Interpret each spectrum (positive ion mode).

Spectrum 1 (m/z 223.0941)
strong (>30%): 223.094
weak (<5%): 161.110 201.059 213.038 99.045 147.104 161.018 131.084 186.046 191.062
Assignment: Ion formula probably C10H16NaO4+. This scan alone may not settle the call. Retention time: 78 s.

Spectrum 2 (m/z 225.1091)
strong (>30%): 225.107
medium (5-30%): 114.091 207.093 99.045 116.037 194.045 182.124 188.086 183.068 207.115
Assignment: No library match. Formula: undetermined. Low-mass fragments fit 114.091 C6H12NO+. Retention time: 65 s.

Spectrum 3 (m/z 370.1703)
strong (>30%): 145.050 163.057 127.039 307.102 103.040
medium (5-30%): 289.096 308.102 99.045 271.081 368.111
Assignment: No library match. Formula: undetermined. Low-mass fragments fit 145.050 C6H9O4+. Retention time: 63 s.

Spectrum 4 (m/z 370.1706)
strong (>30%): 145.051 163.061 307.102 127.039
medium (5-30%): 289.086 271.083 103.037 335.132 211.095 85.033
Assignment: Ion formula probably C14H28NO10+. Retention time: 64 s.

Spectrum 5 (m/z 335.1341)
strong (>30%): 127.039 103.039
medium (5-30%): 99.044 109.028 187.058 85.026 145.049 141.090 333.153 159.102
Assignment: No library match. Ranked ion formulas (unconfirmed): C14H23O9+, score 0.42. Neutral losses: C6H8O6 to 159.102. Low-mass fragments fit 127.039 C6H7O3+, 103.039 C4H7O3+, 99.044 C5H7O2+. Retention time: 61 s.

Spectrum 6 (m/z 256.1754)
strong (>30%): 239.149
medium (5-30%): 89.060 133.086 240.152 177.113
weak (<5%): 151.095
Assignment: Likely pentaethylene glycol, OCCOCCOCCOCCOCCO (C10H22O6, [M+NH4]+). (p = 0.89). Retention time: 56 s.
Candidates for C10H22O6 [M+NH4]+, with the chance of each: 89% pentaethylene glycol, OCCOCCOCCOCCOCCO | 11% not listed
Peaks: 239.149: C10H23O6+ | 89.060: C4H9O2+ from *CCOCCO

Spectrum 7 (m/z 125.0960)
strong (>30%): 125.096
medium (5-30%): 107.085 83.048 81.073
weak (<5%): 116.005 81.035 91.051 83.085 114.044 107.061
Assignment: Ion C8H13O+, likely [M+H]+ of C8H12O; structure open. This scan alone may not settle the call. (p = 0.74). Retention time: 51 s.
Candidates for C8H12O [M+H]+, with the chance of each: 10% 2,4-dimethylcyclohex-2-en-1-one, CC1=CC(C)CCC1=O | 6% 3,4-dimethylcyclohex-2-en-1-one, CC1=CC(=O)CCC1C | 3% 1-(5-methylcyclopenten-1-yl)ethanone, CC(=O)C1=CCCC1C | 3% 2,3-Dimethyl-2-cyclohexen-1-one, CC1=C(C)C(=O)CCC1 | 78% not listed
Peaks: 125.096: C8H13O+ (precursor) | 107.085: C8H11+ | 83.085: C6H11+

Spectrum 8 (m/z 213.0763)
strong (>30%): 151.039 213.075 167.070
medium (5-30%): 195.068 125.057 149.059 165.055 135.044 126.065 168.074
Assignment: Ion formula probably C10H13O5+. (p = 0.59). Retention time: 48 s.
Peaks: 213.075: C10H13O5+ (precursor) | 167.070: C9H11O3+ | 165.055: C9H9O3+ | 151.039: C8H7O3+ | 149.059: C9H9O2+ | 135.044: C8H7O2+

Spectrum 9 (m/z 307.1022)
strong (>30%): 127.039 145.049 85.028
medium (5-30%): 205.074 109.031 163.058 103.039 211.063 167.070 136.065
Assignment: Ion C12H19O9+, likely [M+H]+ of C12H18O9; structure open. (p = 0.79). Retention time: 64 s.
Peaks: 167.070: C9H11O3+ | 145.049: C6H9O4+ | 127.039: C6H7O3+ | 103.039: C4H7O3+ | 85.028: C4H5O2+

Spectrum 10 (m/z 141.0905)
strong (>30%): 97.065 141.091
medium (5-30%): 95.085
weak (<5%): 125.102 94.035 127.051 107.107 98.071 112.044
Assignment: Ion formula probably C8H13O2+. This scan alone may not settle the call. (p = 0.84). Retention time: 59 s.
Peaks: 141.091: C8H13O2+ (precursor) | 97.065: C6H9O+ | 95.085: C7H11+

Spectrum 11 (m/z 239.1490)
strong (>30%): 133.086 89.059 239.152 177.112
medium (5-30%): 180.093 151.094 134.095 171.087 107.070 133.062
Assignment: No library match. Formula: undetermined. Low-mass fragments fit 171.087 C6H11N4O2+, 107.070 C4H11O3+. Retention time: 53 s.

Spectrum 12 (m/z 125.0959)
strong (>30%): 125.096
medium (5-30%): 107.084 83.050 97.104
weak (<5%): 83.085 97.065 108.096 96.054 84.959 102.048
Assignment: Composition C8H13O+; not identified further. This scan alone may not settle the call. Retention time: 52 s.

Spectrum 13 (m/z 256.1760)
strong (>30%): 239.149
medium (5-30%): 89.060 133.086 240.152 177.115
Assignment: Likely pentaethylene glycol, OCCOCCOCCOCCOCCO (C10H22O6, [M+NH4]+). (p = 0.89). Retention time: 56 s.
Candidates for C10H22O6 [M+NH4]+, with the chance of each: 89% pentaethylene glycol, OCCOCCOCCOCCOCCO | 11% not listed
Peaks: 239.149: C10H23O6+ | 89.060: C4H9O2+ from *CCOCCO

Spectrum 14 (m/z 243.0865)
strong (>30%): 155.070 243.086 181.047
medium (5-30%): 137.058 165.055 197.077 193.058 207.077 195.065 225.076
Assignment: Ion formula probably C11H15O6+. Retention time: 66 s.

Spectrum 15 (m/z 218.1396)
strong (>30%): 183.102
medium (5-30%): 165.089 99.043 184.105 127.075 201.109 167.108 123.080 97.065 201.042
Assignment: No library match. Formula: undetermined. Neutral losses: H2O + NH3 to 183.102. Low-mass fragments fit 127.075 C7H11O2+, 97.065 C6H9O+. Retention time: 78 s.

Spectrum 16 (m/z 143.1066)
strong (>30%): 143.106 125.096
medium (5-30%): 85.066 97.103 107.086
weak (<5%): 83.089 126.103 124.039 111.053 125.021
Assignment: Ion C8H15O2+, likely [M+H]+ of C8H14O2; structure open. This scan alone may not settle the call. (p = 0.74). Retention time: 49 s.
Peaks: 143.106: C8H15O2+ (precursor) | 125.096: C8H13O+ | 107.086: C8H11+ | 85.066: C5H9O+

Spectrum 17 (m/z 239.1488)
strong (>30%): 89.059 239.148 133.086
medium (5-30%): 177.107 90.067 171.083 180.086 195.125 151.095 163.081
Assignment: Ion C10H23O6+, likely [M+H]+ of C10H22O6; structure open. (p = 0.83). Retention time: 53 s.
Candidates for C10H22O6 [M+H]+, with the chance of each: 33% pentaethylene glycol, OCCOCCOCCOCCOCCO | 67% not listed
Peaks: 239.148: C10H23O6+ (precursor) | 151.095: C6H15O4+ | 89.059: C4H9O2+

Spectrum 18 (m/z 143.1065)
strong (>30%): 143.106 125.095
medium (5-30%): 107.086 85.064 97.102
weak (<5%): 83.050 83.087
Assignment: Ion C8H15O2+, likely [M+H]+ of C8H14O2; structure open. (p = 0.78). Retention time: 50 s.
Peaks: 143.106: C8H15O2+ (precursor) | 125.095: C8H13O+ | 107.086: C8H11+ | 97.102: C7H13+ | 85.064: C5H9O+ | 83.050: C5H7O+

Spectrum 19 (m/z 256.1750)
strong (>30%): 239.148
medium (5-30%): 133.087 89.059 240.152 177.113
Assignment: Likely pentaethylene glycol, OCCOCCOCCOCCOCCO (C10H22O6, [M+NH4]+). Likely class: Organooxygen compounds. (p = 0.89). Retention time: 55 s.
Candidates for C10H22O6 [M+NH4]+, with the chance of each: 89% pentaethylene glycol, OCCOCCOCCOCCOCCO | 11% not listed
Peaks: 239.148: C10H23O6+ | 89.059: C4H9O2+ from *CCOCCO

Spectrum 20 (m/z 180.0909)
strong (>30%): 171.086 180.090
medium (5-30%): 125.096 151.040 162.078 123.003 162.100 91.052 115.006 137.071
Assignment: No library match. Formula: undetermined. Low-mass fragments fit 137.071 C7H9N2O+. Retention time: 51 s.

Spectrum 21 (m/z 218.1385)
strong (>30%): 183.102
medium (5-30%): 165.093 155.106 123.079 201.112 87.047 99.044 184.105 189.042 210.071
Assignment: Ion C10H20NO4+, likely [M+NH4]+ of C10H16O4; structure open. This scan alone may not settle the call. (p = 0.92). Retention time: 77 s.
Candidates for C10H16O4 [M+NH4]+, with the chance of each: 16% 6,9-dioxo-decanoic acid, CC(=O)CCC(=O)CCCCC(=O)O | 84% not listed
Peaks: 201.112: C10H17O4+ | 183.102: C10H15O3+ | 155.106: C9H15O2+ | 123.079: C8H11O+ | 99.044: C5H7O2+

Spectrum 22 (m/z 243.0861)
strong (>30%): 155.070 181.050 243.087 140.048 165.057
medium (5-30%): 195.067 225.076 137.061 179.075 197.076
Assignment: Ion C11H15O6+, likely [M+H]+ of C11H14O6; structure open. (p = 0.80). Retention time: 68 s.
Candidates for C11H14O6 [M+H]+, with the chance of each: 21% 2,3-dihydroxy-1-(4-hydroxy-3,5-dimethoxyphenyl)propan-1-one, COc1cc(C(=O)C(O)CO)cc(OC)c1O | 79% not listed
Peaks: 243.087: C11H15O6+ (precursor) | 225.076: C11H13O5+ | 181.050: C9H9O4+ | 155.070: C8H11O3+ | 140.048: C7H8O3+•

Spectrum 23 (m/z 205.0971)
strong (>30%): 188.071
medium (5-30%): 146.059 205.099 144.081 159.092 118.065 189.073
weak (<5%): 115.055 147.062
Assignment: Likely Tryptophan, NC(Cc1c[nH]c2ccccc12)C(=O)O (C11H12N2O2, [M+H]+). Likely class: Indoles and derivatives. (p = 0.83). Retention time: 52 s.
Candidates for C11H12N2O2 [M+H]+, with the chance of each: 83% Tryptophan, NC(Cc1c[nH]c2ccccc12)C(=O)O | 17% not listed
Peaks: 205.099: C11H13N2O2+ (precursor) | 188.071: C11H10NO2+ | 159.092: C10H11N2+ tryptophan immonium | 146.059: C9H8NO+ | 144.081: C10H10N+ | 118.065: C8H8N+ from *c1c[nH]c2ccccc12 | 115.055: C9H7+

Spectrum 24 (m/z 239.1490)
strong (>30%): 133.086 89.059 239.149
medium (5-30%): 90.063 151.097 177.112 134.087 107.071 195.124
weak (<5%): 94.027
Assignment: Likely pentaethylene glycol, OCCOCCOCCOCCOCCO (C10H22O6, [M+H]+). Likely class: Organooxygen compounds. (p = 0.87). Retention time: 54 s.
Candidates for C10H22O6 [M+H]+, with the chance of each: 87% pentaethylene glycol, OCCOCCOCCOCCOCCO | 13% not listed
Peaks: 239.149: C10H23O6+ (precursor) | 151.097: C6H15O4+ from *OCCOCCOCCO | 107.071: C4H11O3+ from *OCCOCCO | 89.059: C4H9O2+ from *CCOCCO

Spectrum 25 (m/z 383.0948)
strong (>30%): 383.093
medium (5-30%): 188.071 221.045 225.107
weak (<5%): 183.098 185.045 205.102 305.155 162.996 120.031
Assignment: Composition C15H20NaO10+; not identified further. Another ion of the same compound would help confirm this. Retention time: 56 s.

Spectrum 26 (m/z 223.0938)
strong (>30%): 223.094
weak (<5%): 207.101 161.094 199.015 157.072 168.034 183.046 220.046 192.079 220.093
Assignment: Composition C10H16NaO4+; not identified further. This scan alone may not settle the call. Retention time: 77 s.

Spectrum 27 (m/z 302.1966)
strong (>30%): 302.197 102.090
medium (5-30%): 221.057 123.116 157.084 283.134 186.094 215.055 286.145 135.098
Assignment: Composition C15H28NO5+; not identified further. This scan alone may not settle the call. Retention time: 47 s.

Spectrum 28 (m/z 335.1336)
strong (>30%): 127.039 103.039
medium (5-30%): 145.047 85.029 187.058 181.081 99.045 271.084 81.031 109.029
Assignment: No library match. Formula: undetermined. Low-mass fragments fit 127.039 C6H7O3+, 109.029 C6H5O2+, 103.039 C4H7O3+. Retention time: 64 s.

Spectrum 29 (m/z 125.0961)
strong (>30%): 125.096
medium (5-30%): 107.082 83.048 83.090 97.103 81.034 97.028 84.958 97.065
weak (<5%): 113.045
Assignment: Composition C8H13O+; not identified further. This scan alone may not settle the call. Retention time: 50 s.

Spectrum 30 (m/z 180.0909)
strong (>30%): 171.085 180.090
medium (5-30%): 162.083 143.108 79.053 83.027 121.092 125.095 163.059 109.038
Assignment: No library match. Formula: undetermined. Retention time: 54 s.
